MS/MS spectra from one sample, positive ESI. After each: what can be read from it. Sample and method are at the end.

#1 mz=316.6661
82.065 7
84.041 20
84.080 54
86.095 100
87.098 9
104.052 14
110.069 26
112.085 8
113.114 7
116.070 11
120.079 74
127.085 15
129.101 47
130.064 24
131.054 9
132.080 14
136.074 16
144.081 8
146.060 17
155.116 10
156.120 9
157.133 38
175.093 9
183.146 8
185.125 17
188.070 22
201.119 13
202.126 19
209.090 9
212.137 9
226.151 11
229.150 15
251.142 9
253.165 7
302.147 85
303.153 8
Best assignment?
Small ions: 116.070 C5H10NO2+, 86.095 C5H12N+, 84.080 C5H10N+, 82.065 C5H8N+. tR 2.4 min.

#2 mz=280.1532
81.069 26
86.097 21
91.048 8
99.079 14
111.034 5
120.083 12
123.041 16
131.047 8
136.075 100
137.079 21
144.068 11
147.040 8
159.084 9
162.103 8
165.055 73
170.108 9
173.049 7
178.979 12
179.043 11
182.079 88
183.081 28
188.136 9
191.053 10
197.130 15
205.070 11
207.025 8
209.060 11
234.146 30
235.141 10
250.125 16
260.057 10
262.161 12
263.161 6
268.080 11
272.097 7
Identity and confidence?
Ion formula probably C15H22NO4+. This scan alone may not settle the call. tR 2.9 min.

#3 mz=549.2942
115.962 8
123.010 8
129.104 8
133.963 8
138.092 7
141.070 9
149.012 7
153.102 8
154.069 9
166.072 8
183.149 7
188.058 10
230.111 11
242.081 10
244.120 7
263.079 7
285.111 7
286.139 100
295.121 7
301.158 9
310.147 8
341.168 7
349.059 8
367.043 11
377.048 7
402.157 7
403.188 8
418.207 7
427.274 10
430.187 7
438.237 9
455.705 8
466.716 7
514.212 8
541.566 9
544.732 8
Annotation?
Small ions: 141.070 C11H9+, 138.092 C8H12NO+. tR 3.2 min.

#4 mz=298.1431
79.053 7 C6H7+
91.051 6
92.948 7
98.909 5
105.069 44 C8H9+
120.079 100
121.078 7
125.986 12
127.073 6
135.120 8
157.022 5
163.110 6 C11H15O+
166.086 93 C9H12NO2+
168.959 4
185.107 7
187.059 5
198.961 6
205.057 7
229.081 5
252.137 5 C17H18NO+
255.131 5
265.103 5
269.080 7
279.014 4
279.212 5
290.152 6
295.020 5
Annotation?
Likely formula C18H19NO3 ([M+H]+, ion C18H20NO3+). This scan alone may not settle the call. tR 3.3 min.
Ranked candidates for C18H19NO3 [M+H]+: 3-phenyl-2-(3-phenylpropanoylamino)propanoic acid, O=C(CCc1ccccc1)NC(Cc1ccccc1)C(=O)O: 0.12 | 2-[[2-(4-methylphenyl)acetyl]amino]-3-phenylpropanoic acid, Cc1ccc(CC(=O)NC(Cc2ccccc2)C(=O)O)cc1: 0.09 | something else: 0.79

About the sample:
Organism listed for the study: Homo sapiens
Instrument: maXis
Study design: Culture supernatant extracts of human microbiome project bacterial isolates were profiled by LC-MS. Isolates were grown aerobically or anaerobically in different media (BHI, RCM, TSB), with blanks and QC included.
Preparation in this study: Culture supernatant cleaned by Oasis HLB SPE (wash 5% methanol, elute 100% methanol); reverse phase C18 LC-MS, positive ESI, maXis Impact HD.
Sample metadata: setting: anaerobic; medium: brain heart infusion broth; strain: Clostridium cadaveris CC88A; method: C18 reverse phase, positive ESI, maXis Impact HD; material: culture supernatant; extract: SPE, 100% methanol elution
Project: HMP cultures full set
Repository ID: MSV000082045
